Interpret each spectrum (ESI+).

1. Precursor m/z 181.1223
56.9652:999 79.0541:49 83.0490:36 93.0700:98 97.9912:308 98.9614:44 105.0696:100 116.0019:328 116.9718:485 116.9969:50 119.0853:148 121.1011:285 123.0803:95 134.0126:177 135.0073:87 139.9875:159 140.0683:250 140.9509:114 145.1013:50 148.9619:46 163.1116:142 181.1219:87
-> Neutral losses: H2O to 163.1116, C2H4O2 to 121.1011. The ion is C11H17O2+. This ion alone may not settle the call. Much of the strong signal is not assigned to this ion. tR 212 s.

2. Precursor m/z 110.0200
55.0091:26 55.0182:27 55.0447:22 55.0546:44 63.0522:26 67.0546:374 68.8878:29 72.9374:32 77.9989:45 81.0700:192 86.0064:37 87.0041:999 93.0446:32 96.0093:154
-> No formula scored well. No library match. tR 233 s.

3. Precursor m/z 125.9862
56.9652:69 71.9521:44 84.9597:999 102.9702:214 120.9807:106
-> Likely calcium adduct ion: CaC3H4NO2+. tR 200 s.

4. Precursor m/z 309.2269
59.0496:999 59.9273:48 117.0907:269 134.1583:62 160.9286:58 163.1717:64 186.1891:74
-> [M+H]+ of C15H32O6, probably PPG (5), CC(O)COC(C)COC(C)COC(C)COC(C)CO. Likely class: Organooxygen compounds. tR 204 s.
Candidates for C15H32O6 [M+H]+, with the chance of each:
- 0.71 PPG (5), CC(O)COC(C)COC(C)COC(C)COC(C)CO
- 0.14 CC(O)COC(C)COCC(C)OCC(C)OCC(C)O
- 0.04 CC(O)COCC(C)OC(C)COCC(C)OC(C)CO
- 0.11 not listed

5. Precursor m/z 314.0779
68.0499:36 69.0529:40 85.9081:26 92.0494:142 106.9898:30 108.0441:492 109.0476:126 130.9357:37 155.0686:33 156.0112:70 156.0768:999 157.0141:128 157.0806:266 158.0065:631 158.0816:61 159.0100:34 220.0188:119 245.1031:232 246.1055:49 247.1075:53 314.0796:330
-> Low-mass fragments fit 156.0768 C6H10N3O2+, 108.0441 C6H6NO+, 92.0494 C6H6N+. No formula scored well. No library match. tR 221 s.

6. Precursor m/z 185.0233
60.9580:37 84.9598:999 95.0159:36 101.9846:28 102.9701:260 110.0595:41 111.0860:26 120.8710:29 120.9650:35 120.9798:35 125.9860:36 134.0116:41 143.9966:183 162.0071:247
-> Likely calcium adduct ion: CaC5H9N2O3+. tR 212 s.

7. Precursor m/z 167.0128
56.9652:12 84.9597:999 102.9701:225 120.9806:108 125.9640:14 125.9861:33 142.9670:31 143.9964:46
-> Likely inorganic or metal-containing ion. tR 214 s.

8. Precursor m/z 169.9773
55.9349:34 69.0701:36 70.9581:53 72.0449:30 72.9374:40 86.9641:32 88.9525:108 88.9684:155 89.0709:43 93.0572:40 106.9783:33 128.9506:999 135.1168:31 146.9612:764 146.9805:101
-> Likely inorganic or metal-containing ion. tR 211 s.

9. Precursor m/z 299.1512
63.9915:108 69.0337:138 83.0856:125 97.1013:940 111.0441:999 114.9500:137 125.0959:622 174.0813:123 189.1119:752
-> Low-mass fragments fit 125.0959 C8H13O+, 111.0441 C6H7O2+, 97.1013 C7H13+, 83.0856 C6H11+, 69.0337 C4H5O+. No formula scored well. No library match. tR 224 s.

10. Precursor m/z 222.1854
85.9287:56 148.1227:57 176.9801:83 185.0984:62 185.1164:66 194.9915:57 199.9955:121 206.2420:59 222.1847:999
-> Ion formula probably C14H24NO+. tR 240 s.

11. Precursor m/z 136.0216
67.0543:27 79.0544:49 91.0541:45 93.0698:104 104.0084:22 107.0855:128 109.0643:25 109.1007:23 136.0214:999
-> No formula scored well. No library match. tR 201 s.

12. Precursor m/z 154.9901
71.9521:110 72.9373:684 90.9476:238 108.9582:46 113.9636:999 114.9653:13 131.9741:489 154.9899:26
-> Likely inorganic or metal-containing ion. tR 207 s.

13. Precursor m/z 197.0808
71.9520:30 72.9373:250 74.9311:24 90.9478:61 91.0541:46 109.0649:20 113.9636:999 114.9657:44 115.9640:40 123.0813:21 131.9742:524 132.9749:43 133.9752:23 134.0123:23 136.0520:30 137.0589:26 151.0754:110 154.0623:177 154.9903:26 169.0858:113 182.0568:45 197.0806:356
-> Neutral losses: CO to 169.0858, CH2O2 to 151.0754. Likely formula C10H12O4 ([M+H]+, ion C10H13O4+). Much of the strong signal is not assigned to this ion. tR 241 s.

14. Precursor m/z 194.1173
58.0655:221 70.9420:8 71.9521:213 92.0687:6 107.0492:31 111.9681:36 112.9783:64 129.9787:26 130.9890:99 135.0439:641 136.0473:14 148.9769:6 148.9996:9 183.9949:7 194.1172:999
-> Neutral losses: C3H9N to 135.0439. Likely formula C11H16NO2 ([M]+, ion C11H16NO2+). tR 220 s.
Candidates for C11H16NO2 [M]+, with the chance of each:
- 0.48 (4-carboxyphenyl)methyl-trimethylazanium, C[N+](C)(C)Cc1ccc(C(=O)O)cc1
- 0.03 (3-carboxyphenyl)methyl-trimethylazanium, C[N+](C)(C)Cc1cccc(C(=O)O)c1
- 0.49 not listed

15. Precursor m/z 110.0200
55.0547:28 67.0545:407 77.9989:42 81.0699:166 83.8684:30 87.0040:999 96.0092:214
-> Likely magnesium adduct ion: MgC2H4N3O+. A better scan would help confirm this. tR 202 s.

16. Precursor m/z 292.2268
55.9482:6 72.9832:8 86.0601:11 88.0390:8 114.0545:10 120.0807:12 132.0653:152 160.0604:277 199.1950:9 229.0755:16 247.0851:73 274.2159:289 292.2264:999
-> Neutral losses: H2O to 274.2159. Ion formula probably C18H30NO2+. tR 237 s.

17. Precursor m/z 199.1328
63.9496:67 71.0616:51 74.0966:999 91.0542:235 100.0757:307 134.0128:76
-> Ion formula probably C11H19O3+. This spectrum alone may not be enough to confirm it. Much of the strong signal is not assigned to this ion. tR 213 s.

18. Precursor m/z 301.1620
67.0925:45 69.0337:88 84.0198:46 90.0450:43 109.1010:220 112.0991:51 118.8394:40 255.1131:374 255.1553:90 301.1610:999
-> Neutral losses: CH2O2 to 255.1553. Low-mass fragments fit 109.1010 C8H13+, 69.0337 C4H5O+. No formula scored well. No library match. tR 216 s.

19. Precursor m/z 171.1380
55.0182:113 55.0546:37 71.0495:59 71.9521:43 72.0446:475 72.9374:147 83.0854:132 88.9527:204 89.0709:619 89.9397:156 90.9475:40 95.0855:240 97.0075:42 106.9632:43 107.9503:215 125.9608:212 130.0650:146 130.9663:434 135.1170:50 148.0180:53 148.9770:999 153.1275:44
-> The ion is C10H19O2+. A better scan would help confirm this. Much of the strong signal is not assigned to this ion. tR 226 s.

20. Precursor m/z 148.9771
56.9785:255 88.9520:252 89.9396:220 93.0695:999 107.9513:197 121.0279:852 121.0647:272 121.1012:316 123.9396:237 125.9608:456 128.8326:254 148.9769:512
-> Likely inorganic or metal-containing ion. A better scan would help confirm this. tR 200 s.

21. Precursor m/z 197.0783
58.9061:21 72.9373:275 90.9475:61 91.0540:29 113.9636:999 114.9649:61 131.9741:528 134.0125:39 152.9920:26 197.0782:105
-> Likely inorganic or metal-containing ion. tR 206 s.

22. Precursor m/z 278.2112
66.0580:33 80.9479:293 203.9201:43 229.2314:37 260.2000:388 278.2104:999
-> Neutral losses: H2O to 260.2000. Likely formula C17H27NO2 ([M+H]+, ion C17H28NO2+). tR 227 s.
Candidates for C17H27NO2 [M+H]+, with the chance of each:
- 0.07 CC1CC(O)C23CC4CN(C)CCC4C2C(=O)CC3C1
- 0.04 CC1CC2CC(=O)C3CCCN4CCCCC23C4(O)C1
- 0.89 not listed

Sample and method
Sample origin: Homo sapiens
Mass spectrometer: Q Exactive
Preparation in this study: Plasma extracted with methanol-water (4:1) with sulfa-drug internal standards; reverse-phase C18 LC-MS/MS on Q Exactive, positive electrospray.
Sampling clock time: 17:20
Clinical group: sleep deprivation
Method: C18 positive mode Q Exactive
Time: Visit2
Extract: methanol-water (4:1)
Material: blood plasma
Study: ONR Primary - Human-Plasma
